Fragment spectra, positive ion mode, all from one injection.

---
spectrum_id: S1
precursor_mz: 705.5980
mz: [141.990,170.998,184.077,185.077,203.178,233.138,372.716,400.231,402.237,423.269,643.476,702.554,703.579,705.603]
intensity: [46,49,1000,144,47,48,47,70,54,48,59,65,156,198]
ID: Ion C39H82N2O6P+, likely [M+H]+ of C39H81N2O6P; structure open. Class: Sphingolipids. (p = 0.74). tR 477 s.
Annotated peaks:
- 141.990: CH5NO5P+
- 184.077: C12H10NO+

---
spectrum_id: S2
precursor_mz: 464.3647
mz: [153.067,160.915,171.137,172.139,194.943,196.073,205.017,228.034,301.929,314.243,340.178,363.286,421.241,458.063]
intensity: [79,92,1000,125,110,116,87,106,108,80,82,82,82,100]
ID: Ion formula probably C24H50NO7+. A better scan would help confirm this. (p = 0.74). tR 422 s.
Candidates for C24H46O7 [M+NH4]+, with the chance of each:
- 0.14 Tetraethylene glycol di(2-ethylhexanoate), CCCCC(CC)C(=O)OCCOCCOCCOCCOC(=O)C(CC)CCCC
- 0.86 not listed
Annotated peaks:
- 171.137: C10H19O2+

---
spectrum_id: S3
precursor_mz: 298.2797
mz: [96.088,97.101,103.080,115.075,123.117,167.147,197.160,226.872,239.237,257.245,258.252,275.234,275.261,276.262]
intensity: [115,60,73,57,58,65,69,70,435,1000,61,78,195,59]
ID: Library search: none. No confident formula. Small ions: 97.101 C7H13+. tR 445 s.

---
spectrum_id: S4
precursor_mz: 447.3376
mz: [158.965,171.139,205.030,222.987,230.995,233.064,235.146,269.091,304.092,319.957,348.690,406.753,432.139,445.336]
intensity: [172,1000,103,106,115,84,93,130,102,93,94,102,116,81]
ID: Likely Tetraethylene glycol di(2-ethylhexanoate), CCCCC(CC)C(=O)OCCOCCOCCOCCOC(=O)C(CC)CCCC (C24H46O7, [M+H]+). (p = 0.71). tR 423 s.
Candidates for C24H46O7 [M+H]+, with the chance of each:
- 0.71 Tetraethylene glycol di(2-ethylhexanoate), CCCCC(CC)C(=O)OCCOCCOCCOCCOC(=O)C(CC)CCCC
- 0.29 not listed
Annotated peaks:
- 171.139: C10H19O2+

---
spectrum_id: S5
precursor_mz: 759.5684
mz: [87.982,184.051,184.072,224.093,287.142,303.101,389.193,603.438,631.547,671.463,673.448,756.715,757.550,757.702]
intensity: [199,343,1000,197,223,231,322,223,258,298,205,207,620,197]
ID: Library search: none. Tentative formulas, best first: C41H80N2O8P+ 0.09. tR 565 s.

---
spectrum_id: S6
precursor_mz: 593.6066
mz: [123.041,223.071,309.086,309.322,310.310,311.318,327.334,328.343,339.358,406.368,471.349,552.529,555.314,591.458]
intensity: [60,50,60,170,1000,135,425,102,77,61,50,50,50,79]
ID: Ion formula probably C38H77N2O2+. A better scan would help confirm this. (p = 0.72). tR 530 s.
Candidates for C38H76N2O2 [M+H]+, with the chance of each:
- 0.24 CCCCCCCCCCCCCCCCCC(=O)NCCNC(=O)CCCCCCCCCCCCCCCCC
- 0.09 CC(C)CCCCCCCCCCCCCCC(=O)NCCNC(=O)CCCCCCCCCCCCCCC(C)C
- 0.67 not listed
Annotated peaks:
- 310.310: C20H40NO+

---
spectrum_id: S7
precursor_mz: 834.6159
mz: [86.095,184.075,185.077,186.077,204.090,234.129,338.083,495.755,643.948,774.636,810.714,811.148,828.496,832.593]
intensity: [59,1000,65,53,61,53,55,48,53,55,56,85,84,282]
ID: Tentatively the lipid PC 40:6 (C48H84NO8P, [M+H]+). A better scan would help confirm this. (p = 0.62). tR 407 s.
Annotated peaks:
- 234.129: C17H16N+

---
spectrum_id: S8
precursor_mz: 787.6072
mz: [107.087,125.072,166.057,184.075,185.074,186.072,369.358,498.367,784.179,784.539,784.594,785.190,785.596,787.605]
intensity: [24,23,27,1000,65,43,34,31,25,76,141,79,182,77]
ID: Ion formula probably C44H85NO8P+. Class: Glycerophospholipids. What was isolated is the M+1 isotope of that ion. (p = 0.88). tR 522 s.

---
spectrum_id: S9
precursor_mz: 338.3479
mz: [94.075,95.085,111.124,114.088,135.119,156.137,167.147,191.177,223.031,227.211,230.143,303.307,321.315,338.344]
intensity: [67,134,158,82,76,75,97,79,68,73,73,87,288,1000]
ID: Ion formula probably C22H44NO+. A better scan would help confirm this. tR 494 s.

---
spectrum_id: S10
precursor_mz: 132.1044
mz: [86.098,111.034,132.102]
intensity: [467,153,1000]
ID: Ion C6H14NO2+, likely [M+H]+ of C6H13NO2; structure open. Class: Carboxylic acids and derivatives. A better scan would help confirm this. (p = 0.89). tR 553 s.
Candidates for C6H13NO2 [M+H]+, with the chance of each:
- 0.41 Leucine, CC(C)CC(N)C(=O)O
- 0.07 Isoleucine, CCC(C)C(N)C(=O)O
- 0.52 not listed
Annotated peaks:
- 86.098: C5H12N+
- 132.102: precursor

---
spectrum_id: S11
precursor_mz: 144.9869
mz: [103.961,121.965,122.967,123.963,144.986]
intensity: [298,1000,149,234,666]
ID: Reads as inorganic or metal-containing ion. A better scan would help confirm this. (p = 0.76). tR 499 s.

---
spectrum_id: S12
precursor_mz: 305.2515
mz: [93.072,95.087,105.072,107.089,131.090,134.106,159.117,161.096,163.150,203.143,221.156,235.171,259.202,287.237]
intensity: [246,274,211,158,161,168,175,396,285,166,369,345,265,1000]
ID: Tentatively the lipid FA 20:4 (C20H32O2, [M+H]+). (p = 0.55). tR 421 s.
Annotated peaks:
- 93.072: C7H9+
- 95.087: C7H11+
- 105.072: C8H9+
- 159.117: C12H15+
- 161.096: C11H13O+
- 163.150: C12H19+
- 203.143: C14H19O+
- 221.156: C14H21O2+
- 235.171: C15H23O2+
- 287.237: C20H31O+

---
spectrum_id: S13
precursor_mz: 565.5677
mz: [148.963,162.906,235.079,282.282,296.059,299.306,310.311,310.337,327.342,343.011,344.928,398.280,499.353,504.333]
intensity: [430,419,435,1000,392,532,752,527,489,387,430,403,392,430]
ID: Composition C36H73N2O2+; not identified further. A better scan would help confirm this. tR 455 s.

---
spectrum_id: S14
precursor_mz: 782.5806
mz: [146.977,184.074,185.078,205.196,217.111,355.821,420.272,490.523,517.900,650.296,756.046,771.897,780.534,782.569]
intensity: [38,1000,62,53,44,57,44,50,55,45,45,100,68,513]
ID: Probably PC 36:4, C44H80NO8P, as [M+H]+. (p = 0.74). tR 418 s.
Annotated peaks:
- 184.074: C5H15NO4P+
- 205.196: C15H25+
- 782.569: precursor

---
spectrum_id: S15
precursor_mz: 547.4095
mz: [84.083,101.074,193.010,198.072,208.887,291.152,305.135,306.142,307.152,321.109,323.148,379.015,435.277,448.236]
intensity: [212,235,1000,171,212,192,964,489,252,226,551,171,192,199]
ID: Composition C33H55O6+; not identified further. A better scan would help confirm this. Much of the strong signal is not assigned to this ion. tR 559 s.

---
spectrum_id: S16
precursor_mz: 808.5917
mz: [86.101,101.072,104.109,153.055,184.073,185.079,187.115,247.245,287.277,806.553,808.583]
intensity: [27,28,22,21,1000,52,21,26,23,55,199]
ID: Ion formula probably C44H84NNaO8P+. Another ion of the same compound would help confirm this. (p = 0.78). tR 542 s.

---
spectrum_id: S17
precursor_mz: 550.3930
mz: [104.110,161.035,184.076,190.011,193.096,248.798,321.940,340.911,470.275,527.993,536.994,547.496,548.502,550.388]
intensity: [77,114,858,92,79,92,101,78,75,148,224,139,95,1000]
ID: Ion formula probably C28H57NO7P+. Class: Glycerophospholipids. (p = 0.55). tR 415 s.
Annotated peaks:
- 161.035: C6H10O3P+
- 190.011: C2H9NO7P+
- 550.388: precursor

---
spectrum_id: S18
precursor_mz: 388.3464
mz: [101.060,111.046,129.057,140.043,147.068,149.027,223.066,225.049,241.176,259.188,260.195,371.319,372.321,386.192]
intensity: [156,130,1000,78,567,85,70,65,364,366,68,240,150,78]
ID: [M+NH4]+ of C22H42O4; best candidate, uncertain: Di(2-ethylhexyl) adipate, CCCCC(CC)COC(=O)CCCCC(=O)OCC(CC)CCCC. Class: Fatty Acyls. A better scan would help confirm this. (p = 0.66). tR 482 s.
Candidates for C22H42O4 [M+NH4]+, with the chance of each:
- 0.66 Di(2-ethylhexyl) adipate, CCCCC(CC)COC(=O)CCCCC(=O)OCC(CC)CCCC
- 0.12 Dioctyl adipate, CCCCCCCCOC(=O)CCCCC(=O)OCCCCCCCC
- 0.03 bis(6-methylheptyl) hexanedioate, CC(C)CCCCCOC(=O)CCCCC(=O)OCCCCCC(C)C
- 0.03 bis(2,2,4-trimethylpentyl) hexanedioate, CC(C)CC(C)(C)COC(=O)CCCCC(=O)OCC(C)(C)CC(C)C
- 0.16 not listed
Annotated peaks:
- 101.060: C5H9O2+
- 111.046: C6H7O2+
- 129.057: C6H9O3+
- 371.319: C22H43O4+

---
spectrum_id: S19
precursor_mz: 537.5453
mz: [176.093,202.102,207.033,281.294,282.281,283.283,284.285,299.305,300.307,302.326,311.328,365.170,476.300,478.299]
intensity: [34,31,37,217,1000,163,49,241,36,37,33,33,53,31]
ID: [M+H]+ of C34H68N2O2; a weak lead is N-[2-(hexadecanoylamino)ethyl]hexadecanamide, CCCCCCCCCCCCCCCC(=O)NCCNC(=O)CCCCCCCCCCCCCCC or something close to it. Class: Fatty Acyls. (p = 0.65). tR 510 s.
Candidates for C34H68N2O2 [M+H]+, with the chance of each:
- 0.65 N-[2-(hexadecanoylamino)ethyl]hexadecanamide, CCCCCCCCCCCCCCCC(=O)NCCNC(=O)CCCCCCCCCCCCCCC
- 0.35 not listed
Annotated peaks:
- 281.294: C18H37N2+
- 282.281: C18H36NO+
- 299.305: C18H39N2O+

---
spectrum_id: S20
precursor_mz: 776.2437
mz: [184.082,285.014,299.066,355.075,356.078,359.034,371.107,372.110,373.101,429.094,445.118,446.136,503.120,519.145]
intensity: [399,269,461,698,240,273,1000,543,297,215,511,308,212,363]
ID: Reads as siloxane background ion. A better scan would help confirm this. (p = 0.93). tR 521 s.

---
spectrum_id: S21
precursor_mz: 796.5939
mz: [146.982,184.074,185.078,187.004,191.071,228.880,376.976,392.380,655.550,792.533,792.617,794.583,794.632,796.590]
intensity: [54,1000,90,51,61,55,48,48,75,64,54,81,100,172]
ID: Ion C45H83NO8P+, likely [M+H]+ of C45H82NO8P; structure open. Class: Glycerophospholipids. (p = 0.88). tR 505 s.
Annotated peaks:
- 184.074: C5H15NO4P+
- 191.071: C11H11O3+
- 796.590: precursor

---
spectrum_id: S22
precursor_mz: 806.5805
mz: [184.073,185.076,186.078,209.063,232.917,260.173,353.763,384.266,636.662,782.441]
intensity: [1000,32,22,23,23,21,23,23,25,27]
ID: Composition C46H81NO8P+; not identified further. A better scan would help confirm this. (p = 0.91). tR 413 s.
Annotated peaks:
- 184.073: C5H15NO4P+

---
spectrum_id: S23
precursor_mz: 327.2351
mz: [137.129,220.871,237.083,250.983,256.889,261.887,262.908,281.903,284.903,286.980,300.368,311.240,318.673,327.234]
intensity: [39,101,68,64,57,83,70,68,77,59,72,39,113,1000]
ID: Composition C20H32NaO2+; not identified further. Another ion of the same compound would help confirm this. tR 422 s.

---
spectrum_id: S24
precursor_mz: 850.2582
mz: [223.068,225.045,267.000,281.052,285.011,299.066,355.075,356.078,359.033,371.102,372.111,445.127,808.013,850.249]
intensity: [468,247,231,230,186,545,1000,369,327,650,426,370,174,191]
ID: Reads as siloxane background ion. (p = 0.95). tR 540 s.

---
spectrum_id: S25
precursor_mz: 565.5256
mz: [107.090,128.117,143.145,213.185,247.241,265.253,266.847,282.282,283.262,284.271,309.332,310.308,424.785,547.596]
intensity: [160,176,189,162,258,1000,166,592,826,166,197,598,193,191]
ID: Ion formula probably C36H69O4+. Much of the strong signal is not assigned to this ion. tR 450 s.

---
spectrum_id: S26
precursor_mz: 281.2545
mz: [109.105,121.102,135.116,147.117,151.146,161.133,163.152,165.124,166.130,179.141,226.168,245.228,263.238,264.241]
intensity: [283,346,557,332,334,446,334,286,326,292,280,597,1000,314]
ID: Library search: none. No confident formula. tR 425 s.

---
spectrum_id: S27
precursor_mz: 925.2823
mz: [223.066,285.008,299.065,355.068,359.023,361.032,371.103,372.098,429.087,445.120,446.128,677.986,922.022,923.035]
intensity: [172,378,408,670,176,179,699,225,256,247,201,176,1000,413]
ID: Reads as siloxane background ion. (p = 0.95). tR 562 s.

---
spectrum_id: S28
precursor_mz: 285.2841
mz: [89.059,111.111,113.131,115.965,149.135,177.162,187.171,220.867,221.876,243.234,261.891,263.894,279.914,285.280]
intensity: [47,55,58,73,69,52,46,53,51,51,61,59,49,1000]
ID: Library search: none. No confident formula. tR 476 s.

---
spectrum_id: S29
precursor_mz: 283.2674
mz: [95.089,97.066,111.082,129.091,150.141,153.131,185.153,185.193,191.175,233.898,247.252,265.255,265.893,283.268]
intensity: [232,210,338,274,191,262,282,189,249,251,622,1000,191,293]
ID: Ion formula probably C18H35O2+. tR 449 s.

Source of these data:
Organism or sample type: Homo sapiens
Instrument: maXis
Preparation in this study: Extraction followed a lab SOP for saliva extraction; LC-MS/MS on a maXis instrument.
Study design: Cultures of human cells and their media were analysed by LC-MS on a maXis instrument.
Method: maXis
Material: cell culture
Study: Human cell cultures
